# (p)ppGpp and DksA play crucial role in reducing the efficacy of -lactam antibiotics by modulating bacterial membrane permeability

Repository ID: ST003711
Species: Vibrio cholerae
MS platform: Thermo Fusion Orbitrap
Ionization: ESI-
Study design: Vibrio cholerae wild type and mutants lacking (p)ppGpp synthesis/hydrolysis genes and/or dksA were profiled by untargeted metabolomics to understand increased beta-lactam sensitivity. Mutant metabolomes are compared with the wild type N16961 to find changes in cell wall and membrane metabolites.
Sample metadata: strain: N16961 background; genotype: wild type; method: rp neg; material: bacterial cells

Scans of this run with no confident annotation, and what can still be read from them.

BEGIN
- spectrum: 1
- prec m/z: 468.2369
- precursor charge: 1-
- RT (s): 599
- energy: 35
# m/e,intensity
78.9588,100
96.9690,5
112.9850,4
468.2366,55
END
A weak lead: LPE 14:1, C19H38NO7P, [M+HCOO]-. This ion alone may not settle the call. Estimated probability 0.51.
Peak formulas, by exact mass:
m/z 468.2366 precursor
m/z 96.9690 H2O4P-
m/z 78.9588 O3P-

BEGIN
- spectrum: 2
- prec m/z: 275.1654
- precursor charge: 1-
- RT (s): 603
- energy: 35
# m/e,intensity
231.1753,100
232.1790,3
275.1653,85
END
Ion C17H23O3-, likely [M-H]- of C17H24O3; structure open. Estimated probability 0.85.
Peak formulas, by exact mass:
m/z 275.1653 precursor
m/z 231.1753 C16H23O- (loss of CO2)
Chance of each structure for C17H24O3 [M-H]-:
3,5-Di-tert-butyl-4-hydroxycinnamic acid, (E)-, CC(C)(C)c1cc(C=CC(=O)O)cc(C(C)(C)C)c1O 13%
none of these 87%

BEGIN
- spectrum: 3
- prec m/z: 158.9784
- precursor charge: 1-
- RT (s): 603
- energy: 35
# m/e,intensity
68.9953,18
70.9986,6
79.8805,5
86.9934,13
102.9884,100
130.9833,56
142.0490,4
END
Probably not a sample metabolite as such: magnesium adduct ion, MgC3H3O6-. Estimated probability 0.86.

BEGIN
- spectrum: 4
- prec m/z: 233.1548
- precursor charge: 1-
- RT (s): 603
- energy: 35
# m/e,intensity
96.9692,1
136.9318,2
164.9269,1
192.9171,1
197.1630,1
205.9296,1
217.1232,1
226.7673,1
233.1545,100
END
The ion is C15H21O2-. A better scan would help confirm this.

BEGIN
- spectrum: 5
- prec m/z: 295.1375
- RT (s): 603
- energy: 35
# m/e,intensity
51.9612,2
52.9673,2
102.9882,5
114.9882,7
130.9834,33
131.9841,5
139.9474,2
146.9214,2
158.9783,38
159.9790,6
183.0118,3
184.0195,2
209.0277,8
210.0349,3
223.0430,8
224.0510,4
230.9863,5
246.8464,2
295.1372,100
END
Ion C16H23O3S-, likely [M-H]- of C16H24O3S; structure open.

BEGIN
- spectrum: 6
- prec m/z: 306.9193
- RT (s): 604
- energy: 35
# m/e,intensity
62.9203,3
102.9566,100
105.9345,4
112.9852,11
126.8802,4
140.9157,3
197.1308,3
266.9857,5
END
Reads as inorganic or metal-containing ion. Estimated probability 0.80.

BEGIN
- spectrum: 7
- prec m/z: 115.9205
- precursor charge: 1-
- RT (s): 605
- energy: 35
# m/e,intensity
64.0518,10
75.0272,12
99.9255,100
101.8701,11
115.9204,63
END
Reads as inorganic or metal-containing ion. Estimated probability 0.65.

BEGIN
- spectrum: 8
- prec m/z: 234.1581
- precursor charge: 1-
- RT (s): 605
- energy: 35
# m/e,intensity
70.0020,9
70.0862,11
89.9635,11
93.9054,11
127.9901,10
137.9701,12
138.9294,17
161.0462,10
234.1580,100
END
Ion formula probably C15H21O2-. What was isolated is the M+1 isotope of that ion.
